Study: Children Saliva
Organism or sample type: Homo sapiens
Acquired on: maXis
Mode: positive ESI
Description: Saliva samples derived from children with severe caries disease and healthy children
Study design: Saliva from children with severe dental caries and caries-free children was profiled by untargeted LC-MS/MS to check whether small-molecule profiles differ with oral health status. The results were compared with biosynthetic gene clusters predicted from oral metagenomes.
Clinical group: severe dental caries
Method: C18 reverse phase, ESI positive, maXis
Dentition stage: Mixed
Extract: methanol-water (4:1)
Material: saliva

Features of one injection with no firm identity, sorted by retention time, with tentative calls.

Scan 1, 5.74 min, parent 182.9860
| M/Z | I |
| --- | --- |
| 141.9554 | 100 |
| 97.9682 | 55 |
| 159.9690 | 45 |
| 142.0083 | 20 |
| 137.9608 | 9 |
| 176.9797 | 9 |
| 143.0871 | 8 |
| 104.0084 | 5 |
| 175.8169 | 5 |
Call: Probably not a sample metabolite as such: iron adduct ion, FeC5H7N2O2+.

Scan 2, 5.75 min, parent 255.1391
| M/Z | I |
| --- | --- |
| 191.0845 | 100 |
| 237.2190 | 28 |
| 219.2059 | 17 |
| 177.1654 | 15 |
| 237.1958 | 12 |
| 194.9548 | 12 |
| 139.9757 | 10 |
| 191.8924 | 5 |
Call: Ion C17H19O2+, likely [M+H]+ of C17H18O2; structure open. A better scan would help confirm this.
Structure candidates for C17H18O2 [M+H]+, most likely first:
  21% 9,9-bis(methoxymethyl)fluorene, COCC1(COC)c2ccccc2-c2ccccc21
  3% 1,2-dimethoxy-4-[2-(4-methylphenyl)ethenyl]benzene, COc1ccc(C=Cc2ccc(C)cc2)cc1OC
  76% none of these

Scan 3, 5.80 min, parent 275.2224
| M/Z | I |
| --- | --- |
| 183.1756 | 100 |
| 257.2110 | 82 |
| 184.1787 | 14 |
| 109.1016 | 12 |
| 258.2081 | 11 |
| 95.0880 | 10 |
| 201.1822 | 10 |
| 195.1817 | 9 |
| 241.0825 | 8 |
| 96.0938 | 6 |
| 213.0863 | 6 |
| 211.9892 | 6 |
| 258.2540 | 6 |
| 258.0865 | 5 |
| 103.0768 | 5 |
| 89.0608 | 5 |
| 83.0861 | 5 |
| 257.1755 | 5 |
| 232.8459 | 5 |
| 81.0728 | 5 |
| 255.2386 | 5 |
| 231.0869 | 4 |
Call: Ion formula C15H31O4+; adduct and structure open. A better scan would help confirm this.

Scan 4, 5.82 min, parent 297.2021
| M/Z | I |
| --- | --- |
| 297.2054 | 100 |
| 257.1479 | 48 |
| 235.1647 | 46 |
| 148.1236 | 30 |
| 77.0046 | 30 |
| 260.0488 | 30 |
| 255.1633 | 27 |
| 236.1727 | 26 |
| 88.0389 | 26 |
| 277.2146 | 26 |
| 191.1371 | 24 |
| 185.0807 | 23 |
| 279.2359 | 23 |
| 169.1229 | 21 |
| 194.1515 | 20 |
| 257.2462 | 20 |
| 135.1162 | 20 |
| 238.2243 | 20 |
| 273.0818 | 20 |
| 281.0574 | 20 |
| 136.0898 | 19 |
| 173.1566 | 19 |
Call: Tentative composition C15H30NaO4+. Another ion of the same compound would help confirm this. Much of the strong signal is not assigned to this ion.

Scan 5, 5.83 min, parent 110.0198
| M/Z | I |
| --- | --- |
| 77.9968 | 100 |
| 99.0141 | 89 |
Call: Probably not a sample metabolite as such: magnesium adduct ion, MgC2H7O2Na+. A better scan would help confirm this.

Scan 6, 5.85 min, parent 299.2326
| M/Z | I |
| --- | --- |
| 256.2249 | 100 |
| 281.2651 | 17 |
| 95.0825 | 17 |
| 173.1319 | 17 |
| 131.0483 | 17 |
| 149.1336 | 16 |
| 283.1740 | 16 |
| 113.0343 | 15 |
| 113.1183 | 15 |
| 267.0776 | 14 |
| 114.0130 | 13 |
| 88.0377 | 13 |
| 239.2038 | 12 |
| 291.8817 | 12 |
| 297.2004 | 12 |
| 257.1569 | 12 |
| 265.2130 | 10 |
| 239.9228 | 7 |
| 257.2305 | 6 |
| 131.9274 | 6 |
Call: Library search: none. Formula: undetermined. Mass differences fit HNCO to 256.2249. Low-mass fragments fit 113.0343 C4H5N2O2+.

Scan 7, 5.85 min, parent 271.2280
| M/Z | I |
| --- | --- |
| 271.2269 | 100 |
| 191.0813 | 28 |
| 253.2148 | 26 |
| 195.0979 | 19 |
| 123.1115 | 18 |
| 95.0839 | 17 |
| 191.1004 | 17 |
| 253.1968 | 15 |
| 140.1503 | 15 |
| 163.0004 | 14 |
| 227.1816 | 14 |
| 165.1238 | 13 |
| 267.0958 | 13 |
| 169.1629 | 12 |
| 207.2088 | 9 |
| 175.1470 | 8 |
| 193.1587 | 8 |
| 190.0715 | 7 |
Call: Tentative composition C16H31O3+. A better scan would help confirm this. Much of the strong signal is not assigned to this ion.

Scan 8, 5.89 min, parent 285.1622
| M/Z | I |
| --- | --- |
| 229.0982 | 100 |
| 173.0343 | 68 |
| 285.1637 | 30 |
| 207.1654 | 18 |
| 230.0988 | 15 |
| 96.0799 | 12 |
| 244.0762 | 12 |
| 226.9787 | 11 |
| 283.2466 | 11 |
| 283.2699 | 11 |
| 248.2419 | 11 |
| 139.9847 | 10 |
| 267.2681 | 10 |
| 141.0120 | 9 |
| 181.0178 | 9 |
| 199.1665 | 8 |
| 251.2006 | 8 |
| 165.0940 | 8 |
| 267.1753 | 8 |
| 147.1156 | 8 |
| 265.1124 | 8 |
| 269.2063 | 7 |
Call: Tentative composition C15H26O3P+. A better scan would help confirm this. Much of the strong signal is not assigned to this ion.

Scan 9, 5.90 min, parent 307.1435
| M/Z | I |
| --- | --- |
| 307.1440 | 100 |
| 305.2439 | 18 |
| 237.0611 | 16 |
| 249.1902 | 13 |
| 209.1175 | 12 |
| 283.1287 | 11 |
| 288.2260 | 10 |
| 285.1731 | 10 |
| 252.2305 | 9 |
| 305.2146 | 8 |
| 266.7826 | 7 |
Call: Tentative composition C15H25NaO3P+. Another ion of the same compound would help confirm this.

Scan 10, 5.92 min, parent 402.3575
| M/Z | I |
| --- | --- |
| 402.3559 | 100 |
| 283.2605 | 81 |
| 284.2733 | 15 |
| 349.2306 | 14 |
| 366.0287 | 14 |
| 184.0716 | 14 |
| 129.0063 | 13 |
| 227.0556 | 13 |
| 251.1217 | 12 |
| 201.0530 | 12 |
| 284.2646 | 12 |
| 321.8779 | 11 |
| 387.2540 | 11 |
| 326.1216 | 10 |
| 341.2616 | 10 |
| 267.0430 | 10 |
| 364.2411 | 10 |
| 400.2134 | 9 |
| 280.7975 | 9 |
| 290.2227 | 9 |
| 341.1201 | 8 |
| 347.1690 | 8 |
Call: Tentative composition C23H48NO4+.

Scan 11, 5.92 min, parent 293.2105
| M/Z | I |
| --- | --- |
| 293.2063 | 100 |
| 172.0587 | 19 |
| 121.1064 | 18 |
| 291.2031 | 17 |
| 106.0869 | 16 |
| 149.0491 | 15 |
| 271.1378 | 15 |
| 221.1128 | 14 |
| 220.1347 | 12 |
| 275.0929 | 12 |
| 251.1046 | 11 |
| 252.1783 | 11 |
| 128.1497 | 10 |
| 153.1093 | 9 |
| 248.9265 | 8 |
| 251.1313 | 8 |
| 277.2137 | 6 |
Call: Tentative composition C16H30NaO3+. Another ion of the same compound would help confirm this. Much of the strong signal is not assigned to this ion.

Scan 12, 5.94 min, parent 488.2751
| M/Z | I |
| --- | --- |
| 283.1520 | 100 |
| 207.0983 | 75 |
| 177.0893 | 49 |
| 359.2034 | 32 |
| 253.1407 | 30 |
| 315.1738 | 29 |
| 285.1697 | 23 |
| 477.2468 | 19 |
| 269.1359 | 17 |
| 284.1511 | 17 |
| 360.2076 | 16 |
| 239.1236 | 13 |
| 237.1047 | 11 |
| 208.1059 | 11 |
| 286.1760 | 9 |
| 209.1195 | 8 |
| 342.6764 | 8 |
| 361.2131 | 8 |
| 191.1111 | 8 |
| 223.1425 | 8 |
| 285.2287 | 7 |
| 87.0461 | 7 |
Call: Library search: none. Tentative formulas, best first: C22H44NNaO7P+ (score 0.17, explains 89%).

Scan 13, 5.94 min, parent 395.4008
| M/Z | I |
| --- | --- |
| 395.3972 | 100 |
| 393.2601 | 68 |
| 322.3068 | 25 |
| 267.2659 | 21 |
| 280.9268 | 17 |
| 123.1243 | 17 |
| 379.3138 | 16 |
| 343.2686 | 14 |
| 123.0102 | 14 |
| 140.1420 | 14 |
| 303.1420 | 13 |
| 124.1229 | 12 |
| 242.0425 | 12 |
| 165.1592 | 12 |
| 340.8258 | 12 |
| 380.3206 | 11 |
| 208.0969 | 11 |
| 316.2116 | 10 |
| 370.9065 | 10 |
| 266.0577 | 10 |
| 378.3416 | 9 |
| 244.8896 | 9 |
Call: Ion formula C25H51N2O+; adduct and structure open. A better scan would help confirm this. Much of the strong signal is not assigned to this ion.

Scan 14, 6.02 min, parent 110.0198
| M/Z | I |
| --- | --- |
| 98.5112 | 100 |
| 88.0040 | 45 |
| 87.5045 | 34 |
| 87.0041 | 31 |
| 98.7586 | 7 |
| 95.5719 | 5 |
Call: Probably not a sample metabolite as such: magnesium adduct ion, MgC2H7O2Na+. A better scan would help confirm this.

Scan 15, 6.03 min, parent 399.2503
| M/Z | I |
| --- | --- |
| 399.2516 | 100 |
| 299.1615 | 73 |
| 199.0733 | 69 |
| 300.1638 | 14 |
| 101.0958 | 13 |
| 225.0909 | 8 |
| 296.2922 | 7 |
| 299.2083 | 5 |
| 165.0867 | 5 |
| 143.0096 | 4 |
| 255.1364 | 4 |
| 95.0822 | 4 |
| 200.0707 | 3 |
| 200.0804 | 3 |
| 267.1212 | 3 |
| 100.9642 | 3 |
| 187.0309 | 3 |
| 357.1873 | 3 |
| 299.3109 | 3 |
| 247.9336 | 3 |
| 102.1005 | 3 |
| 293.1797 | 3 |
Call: [M+H]+ of C18H39O7P, probably Tri(butoxyethyl)phosphate, CCCCOCCOP(=O)(OCCOCCCC)OCCOCCCC. Class: Organic phosphoric acids and derivatives.
Structure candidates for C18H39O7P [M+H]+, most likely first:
  87% Tri(butoxyethyl)phosphate, CCCCOCCOP(=O)(OCCOCCCC)OCCOCCCC
  3% tris[2-(2-methylpropoxy)ethyl] phosphate, CC(C)COCCOP(=O)(OCCOCC(C)C)OCCOCC(C)C
  10% none of these

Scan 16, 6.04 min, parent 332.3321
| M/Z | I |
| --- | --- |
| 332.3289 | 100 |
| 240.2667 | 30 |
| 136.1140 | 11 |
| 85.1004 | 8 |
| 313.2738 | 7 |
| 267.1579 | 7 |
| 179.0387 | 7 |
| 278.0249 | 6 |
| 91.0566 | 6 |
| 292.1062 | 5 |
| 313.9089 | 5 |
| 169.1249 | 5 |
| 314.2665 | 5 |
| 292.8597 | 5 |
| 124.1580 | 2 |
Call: [M]+ of C23H42N: Benzyl-dimethyl-tetradecylammonium, CCCCCCCCCCCCCC[N+](C)(C)Cc1ccccc1, or an isomer much like it.

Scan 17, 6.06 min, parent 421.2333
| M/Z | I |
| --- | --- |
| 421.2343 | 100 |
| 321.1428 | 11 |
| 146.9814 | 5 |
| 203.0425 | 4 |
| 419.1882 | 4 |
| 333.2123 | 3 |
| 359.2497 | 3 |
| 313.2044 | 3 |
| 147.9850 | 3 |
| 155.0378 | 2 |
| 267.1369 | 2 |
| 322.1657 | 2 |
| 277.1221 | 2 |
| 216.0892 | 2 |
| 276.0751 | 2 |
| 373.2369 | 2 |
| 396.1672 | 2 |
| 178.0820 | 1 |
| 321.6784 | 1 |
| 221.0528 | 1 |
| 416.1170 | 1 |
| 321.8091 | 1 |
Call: Tentatively Tri(butoxyethyl)phosphate, CCCCOCCOP(=O)(OCCOCCCC)OCCOCCCC (C18H39O7P, [M+Na]+).

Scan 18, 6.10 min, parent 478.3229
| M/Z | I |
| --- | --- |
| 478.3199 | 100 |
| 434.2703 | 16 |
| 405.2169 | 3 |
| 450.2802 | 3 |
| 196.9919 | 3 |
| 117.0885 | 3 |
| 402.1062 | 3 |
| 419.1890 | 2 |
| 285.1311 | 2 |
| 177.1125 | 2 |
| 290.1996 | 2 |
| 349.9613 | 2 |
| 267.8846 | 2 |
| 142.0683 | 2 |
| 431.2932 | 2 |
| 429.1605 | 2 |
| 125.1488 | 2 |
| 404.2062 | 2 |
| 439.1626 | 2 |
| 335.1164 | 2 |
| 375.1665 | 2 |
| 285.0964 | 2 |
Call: Tentative composition C33H40N3+. A better scan would help confirm this.

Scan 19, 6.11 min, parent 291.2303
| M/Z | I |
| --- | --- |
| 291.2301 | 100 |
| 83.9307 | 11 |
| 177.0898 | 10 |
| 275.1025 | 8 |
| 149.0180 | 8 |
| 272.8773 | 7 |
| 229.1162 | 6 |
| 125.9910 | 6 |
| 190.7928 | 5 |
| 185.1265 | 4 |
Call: Tentative composition C19H31O2+. A better scan would help confirm this.

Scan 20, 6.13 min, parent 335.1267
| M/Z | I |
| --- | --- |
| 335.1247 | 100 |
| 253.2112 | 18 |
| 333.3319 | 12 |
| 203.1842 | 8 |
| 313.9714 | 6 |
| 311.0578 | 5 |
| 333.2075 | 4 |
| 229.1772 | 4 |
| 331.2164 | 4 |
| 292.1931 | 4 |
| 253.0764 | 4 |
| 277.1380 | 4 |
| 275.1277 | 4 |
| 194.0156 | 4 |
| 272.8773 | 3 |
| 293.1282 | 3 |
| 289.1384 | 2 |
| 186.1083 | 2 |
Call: Ion formula C19H20NaO4+; adduct and structure open. Another ion of the same compound would help confirm this.

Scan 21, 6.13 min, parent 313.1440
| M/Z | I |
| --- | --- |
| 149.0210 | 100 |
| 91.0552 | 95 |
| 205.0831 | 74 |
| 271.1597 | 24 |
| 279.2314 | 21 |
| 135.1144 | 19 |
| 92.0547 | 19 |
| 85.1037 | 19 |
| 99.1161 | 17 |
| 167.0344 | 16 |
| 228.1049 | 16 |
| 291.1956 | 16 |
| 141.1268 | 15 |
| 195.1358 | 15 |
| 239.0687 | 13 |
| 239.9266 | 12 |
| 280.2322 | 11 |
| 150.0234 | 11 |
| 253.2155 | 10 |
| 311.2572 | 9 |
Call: Ion formula C19H21O4+; adduct and structure open. Much of the strong signal is not assigned to this ion.

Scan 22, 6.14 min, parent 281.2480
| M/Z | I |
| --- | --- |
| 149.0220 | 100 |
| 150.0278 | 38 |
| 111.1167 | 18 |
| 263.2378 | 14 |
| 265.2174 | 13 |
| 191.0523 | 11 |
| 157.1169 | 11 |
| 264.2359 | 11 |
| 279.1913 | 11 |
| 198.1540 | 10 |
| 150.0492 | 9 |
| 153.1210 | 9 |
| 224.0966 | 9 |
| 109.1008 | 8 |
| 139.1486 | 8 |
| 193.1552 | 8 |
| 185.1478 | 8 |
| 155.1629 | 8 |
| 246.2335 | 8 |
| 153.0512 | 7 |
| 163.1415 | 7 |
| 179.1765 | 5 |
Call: Tentative composition C18H33O2+. Much of the strong signal is not assigned to this ion.
